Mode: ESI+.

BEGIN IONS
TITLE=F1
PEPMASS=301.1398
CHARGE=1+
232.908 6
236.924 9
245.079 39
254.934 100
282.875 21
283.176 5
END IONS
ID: Likely formula C16H22O4 ([M+Na]+, ion C16H22NaO4+). Much of the strong signal is not assigned to this ion.

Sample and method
Instrument: LTQ Orbitrap
Run details: extract: 75% methanol with 0.1% formic acid; run type: standard; material: polyphenol standard compound
Data set: MSn study of polyphenol standards
Accession: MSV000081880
